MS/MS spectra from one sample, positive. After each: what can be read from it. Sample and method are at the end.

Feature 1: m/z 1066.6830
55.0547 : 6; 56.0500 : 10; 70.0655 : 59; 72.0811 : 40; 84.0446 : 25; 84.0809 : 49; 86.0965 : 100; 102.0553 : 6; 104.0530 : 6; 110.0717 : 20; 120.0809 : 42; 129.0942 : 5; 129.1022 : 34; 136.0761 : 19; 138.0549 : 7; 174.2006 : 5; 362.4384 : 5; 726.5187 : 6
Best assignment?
Small ions: 138.0549 C7H8NO2+, 136.0761 C8H10NO+, 129.1022 C6H13N2O+, 120.0809 C8H10N+, 110.0717 C5H8N3+, 102.0553 C4H8NO2+, 86.0965 C5H12N+, 84.0809 C5H10N+, 84.0446 C4H6NO+, 72.0811 C4H10N+, 70.0655 C4H8N+, 56.0500 C3H6N+, 55.0547 C4H7+. RT = 5.2 min

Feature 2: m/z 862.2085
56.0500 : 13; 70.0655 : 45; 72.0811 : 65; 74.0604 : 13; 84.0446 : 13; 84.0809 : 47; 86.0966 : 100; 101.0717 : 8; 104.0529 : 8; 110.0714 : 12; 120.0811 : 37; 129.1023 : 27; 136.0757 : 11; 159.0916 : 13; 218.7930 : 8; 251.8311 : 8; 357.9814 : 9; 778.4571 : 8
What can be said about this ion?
Small ions: 159.0916 C10H11N2+, 136.0757 C8H10NO+, 129.1023 C6H13N2O+, 120.0811 C8H10N+, 110.0714 C5H8N3+, 86.0966 C5H12N+, 84.0809 C5H10N+, 84.0446 C4H6NO+, 74.0604 C3H8NO+, 72.0811 C4H10N+, 70.0655 C4H8N+, 56.0500 C3H6N+. RT = 5.4 min

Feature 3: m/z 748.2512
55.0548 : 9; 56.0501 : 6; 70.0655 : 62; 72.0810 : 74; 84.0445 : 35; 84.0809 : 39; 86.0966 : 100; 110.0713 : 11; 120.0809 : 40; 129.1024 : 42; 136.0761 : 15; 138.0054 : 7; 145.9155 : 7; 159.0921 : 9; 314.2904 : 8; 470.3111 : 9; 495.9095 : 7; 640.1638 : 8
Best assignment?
Small ions: 159.0921 C10H11N2+, 136.0761 C8H10NO+, 129.1024 C6H13N2O+, 120.0809 C8H10N+, 110.0713 C5H8N3+, 86.0966 C5H12N+, 84.0809 C5H10N+, 84.0445 C4H6NO+, 72.0810 C4H10N+, 70.0655 C4H8N+, 56.0501 C3H6N+, 55.0548 C4H7+. RT = 5.4 min

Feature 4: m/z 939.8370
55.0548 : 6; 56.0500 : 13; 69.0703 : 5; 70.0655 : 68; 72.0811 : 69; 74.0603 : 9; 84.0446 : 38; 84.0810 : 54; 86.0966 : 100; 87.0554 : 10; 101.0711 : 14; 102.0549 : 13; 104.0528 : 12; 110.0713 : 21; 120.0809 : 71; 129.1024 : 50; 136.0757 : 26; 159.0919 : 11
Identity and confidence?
Small ions: 159.0919 C10H11N2+, 136.0757 C8H10NO+, 129.1024 C6H13N2O+, 120.0809 C8H10N+, 110.0713 C5H8N3+, 102.0549 C4H8NO2+, 101.0711 C4H9N2O+, 87.0554 C3H7N2O+, 86.0966 C5H12N+, 84.0810 C5H10N+, 84.0446 C4H6NO+, 74.0603 C3H8NO+, 72.0811 C4H10N+, 70.0655 C4H8N+, 69.0703 C5H9+, 56.0500 C3H6N+, 55.0548 C4H7+. RT = 5.2 min
